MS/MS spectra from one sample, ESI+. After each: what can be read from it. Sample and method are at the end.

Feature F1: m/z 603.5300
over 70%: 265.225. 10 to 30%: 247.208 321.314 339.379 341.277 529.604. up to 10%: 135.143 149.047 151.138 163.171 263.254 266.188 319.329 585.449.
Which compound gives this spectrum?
Ion formula C39H71O4+; adduct and structure open. This scan alone may not settle the call. Some main peaks are unassigned, so the spectrum may be mixed. Elutes at 4418 s.

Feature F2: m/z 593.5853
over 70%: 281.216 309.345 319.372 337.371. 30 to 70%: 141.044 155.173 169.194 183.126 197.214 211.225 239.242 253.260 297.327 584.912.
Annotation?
Ion formula probably C39H77O3+. This scan alone may not settle the call. Some main peaks are unassigned, so the spectrum may be mixed. Elutes at 4420 s.

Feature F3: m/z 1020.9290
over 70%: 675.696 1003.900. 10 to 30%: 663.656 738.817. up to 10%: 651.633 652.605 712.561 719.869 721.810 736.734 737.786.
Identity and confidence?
Ion formula probably C67H122NO5+. Another ion of the same compound would help confirm this. Elutes at 4421 s.

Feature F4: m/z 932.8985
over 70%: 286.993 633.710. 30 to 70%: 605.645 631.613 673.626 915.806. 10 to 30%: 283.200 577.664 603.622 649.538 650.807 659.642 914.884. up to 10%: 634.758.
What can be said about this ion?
Ion formula probably C60H118NO5+. Elutes at 4422 s.

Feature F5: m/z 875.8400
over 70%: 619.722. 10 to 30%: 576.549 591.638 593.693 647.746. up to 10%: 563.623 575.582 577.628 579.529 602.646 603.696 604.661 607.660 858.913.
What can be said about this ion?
Ion formula C57H111O5+; adduct and structure open. This scan alone may not settle the call. Elutes at 4424 s.

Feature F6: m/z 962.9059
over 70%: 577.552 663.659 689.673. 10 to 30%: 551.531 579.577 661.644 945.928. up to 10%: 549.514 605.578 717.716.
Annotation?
Ion formula probably C61H120NO6+. This scan alone may not settle the call. Elutes at 4429 s.

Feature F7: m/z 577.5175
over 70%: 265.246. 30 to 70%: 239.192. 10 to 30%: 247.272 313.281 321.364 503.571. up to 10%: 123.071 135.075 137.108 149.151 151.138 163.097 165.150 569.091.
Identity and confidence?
Ion formula C37H69O4+; adduct and structure open. This scan alone may not settle the call. Some main peaks are unassigned, so the spectrum may be mixed. Elutes at 4431 s.

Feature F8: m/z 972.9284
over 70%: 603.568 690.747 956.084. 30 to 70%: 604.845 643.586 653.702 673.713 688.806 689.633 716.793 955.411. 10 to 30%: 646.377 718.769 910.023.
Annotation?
Ion formula probably C63H122NO5+. Elutes at 4433 s.

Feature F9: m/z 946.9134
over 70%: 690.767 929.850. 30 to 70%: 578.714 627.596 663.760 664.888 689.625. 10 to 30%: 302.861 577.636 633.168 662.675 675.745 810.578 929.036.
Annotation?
Ion formula probably C61H120NO5+. This scan alone may not settle the call. Elutes at 4438 s.

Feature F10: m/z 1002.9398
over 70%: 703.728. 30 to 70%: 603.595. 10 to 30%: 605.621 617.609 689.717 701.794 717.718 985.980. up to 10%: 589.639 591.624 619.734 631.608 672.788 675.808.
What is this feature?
Ion formula probably C64H124NO6+. Elutes at 4454 s.

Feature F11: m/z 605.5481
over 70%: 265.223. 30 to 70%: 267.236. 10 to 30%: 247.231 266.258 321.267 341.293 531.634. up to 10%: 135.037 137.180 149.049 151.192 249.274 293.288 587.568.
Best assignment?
Ion formula C39H73O4+; adduct and structure open. This scan alone may not settle the call. Some main peaks are unassigned, so the spectrum may be mixed. Elutes at 4459 s.

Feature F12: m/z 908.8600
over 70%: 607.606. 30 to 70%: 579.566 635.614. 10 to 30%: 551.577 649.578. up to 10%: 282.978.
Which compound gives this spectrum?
Ion formula probably C57H114NO6+. This scan alone may not settle the call. Elutes at 4464 s.

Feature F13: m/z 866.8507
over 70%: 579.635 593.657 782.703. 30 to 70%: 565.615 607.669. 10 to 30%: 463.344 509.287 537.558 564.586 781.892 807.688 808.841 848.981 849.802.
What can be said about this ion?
Ion formula probably C55H112NO5+. Elutes at 4466 s.

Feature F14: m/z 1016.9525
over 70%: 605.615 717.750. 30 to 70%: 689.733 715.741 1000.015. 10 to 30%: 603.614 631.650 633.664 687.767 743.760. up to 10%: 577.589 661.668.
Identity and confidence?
Ion formula C65H126NO6+; adduct and structure open. This scan alone may not settle the call. Elutes at 4468 s.

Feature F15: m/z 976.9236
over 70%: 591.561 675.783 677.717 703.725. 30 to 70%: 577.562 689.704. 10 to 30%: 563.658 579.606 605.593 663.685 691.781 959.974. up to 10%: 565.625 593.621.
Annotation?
Ion formula C62H122NO6+; adduct and structure open. Elutes at 4472 s.

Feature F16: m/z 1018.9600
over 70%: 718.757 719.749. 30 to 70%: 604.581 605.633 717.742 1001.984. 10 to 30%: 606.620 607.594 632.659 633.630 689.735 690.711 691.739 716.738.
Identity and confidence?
Ion formula C65H126NO6+; adduct and structure open. What was isolated is the M+2 isotope of that ion. Estimated probability 0.96. Elutes at 4475 s.

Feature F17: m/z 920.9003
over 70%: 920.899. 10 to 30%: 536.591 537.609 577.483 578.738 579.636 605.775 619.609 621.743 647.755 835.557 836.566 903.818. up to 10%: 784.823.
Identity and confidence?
Ion formula probably C59H118NO5+. This scan alone may not settle the call. Elutes at 4477 s.

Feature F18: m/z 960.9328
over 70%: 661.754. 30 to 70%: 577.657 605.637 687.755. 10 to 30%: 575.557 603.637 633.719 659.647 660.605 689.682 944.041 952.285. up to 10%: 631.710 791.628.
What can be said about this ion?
Ion formula probably C62H122NO5+. This scan alone may not settle the call. Elutes at 4484 s.

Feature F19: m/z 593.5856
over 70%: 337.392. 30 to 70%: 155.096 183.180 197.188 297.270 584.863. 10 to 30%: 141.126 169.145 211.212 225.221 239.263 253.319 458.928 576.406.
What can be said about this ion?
Ion formula probably C39H77O3+. This scan alone may not settle the call. Some main peaks are unassigned, so the spectrum may be mixed. Elutes at 4488 s.

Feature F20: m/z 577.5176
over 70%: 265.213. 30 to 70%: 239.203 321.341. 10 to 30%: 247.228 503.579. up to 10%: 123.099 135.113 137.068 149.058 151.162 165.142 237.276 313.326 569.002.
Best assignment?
Ion formula probably C37H69O4+. Some main peaks are unassigned, so the spectrum may be mixed. Elutes at 4499 s.

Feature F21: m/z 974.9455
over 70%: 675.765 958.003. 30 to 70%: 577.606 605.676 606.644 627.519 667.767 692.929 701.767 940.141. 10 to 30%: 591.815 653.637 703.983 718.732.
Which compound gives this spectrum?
Ion formula probably C63H124NO5+. This scan alone may not settle the call. Elutes at 4508 s.

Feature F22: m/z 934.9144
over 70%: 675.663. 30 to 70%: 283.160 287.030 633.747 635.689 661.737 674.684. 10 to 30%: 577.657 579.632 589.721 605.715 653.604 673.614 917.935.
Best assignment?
Ion formula probably C60H120NO5+. Elutes at 4519 s.

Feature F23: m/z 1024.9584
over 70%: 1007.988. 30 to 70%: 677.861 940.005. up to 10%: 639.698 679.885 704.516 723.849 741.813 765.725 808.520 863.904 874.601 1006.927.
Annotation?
Ion formula probably C67H126NO5+. This scan alone may not settle the call. Some main peaks are unassigned, so the spectrum may be mixed. Elutes at 4521 s.

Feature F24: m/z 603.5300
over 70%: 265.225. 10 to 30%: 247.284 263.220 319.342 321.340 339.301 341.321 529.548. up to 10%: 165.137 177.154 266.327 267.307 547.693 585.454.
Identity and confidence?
Ion formula C39H71O4+; adduct and structure open. This scan alone may not settle the call. Some main peaks are unassigned, so the spectrum may be mixed. Elutes at 4526 s.

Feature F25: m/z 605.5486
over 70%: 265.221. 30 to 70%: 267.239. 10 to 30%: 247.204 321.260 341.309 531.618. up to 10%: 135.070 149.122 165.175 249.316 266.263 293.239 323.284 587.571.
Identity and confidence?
Ion formula C39H73O4+; adduct and structure open. This scan alone may not settle the call. Elutes at 4528 s.

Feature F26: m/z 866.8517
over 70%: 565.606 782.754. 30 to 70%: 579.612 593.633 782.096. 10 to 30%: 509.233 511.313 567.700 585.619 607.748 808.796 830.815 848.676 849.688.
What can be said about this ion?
Ion formula probably C55H112NO5+. This scan alone may not settle the call. Elutes at 4530 s.

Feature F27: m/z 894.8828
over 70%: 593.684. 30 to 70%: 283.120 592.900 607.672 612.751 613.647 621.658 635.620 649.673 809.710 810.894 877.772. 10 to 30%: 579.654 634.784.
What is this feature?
Ion formula probably C57H116NO5+. This scan alone may not settle the call. Elutes at 4533 s.

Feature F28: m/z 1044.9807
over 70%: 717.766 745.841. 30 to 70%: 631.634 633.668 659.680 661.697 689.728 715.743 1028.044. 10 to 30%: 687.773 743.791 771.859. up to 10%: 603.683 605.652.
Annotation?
Ion formula probably C67H130NO6+. This scan alone may not settle the call. Elutes at 4535 s.

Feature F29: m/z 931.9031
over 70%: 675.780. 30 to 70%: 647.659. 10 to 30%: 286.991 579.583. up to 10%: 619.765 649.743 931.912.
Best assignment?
Ion formula probably C61H119O5+. This scan alone may not settle the call. Elutes at 4551 s.

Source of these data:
Source: Homo sapiens
Acquired on: LTQ Orbitrap Velos
Preparation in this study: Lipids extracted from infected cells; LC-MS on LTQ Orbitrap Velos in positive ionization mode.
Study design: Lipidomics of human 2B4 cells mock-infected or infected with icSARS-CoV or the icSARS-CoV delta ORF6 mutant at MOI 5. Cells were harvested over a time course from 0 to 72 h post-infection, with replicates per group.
Sample metadata: material: cells; treatment: mock infection; strain: 2B4; method: lipidomics, positive ionization, LTQ Orbitrap Velos; dose: MOI 5; time: 48 h post-infection
Data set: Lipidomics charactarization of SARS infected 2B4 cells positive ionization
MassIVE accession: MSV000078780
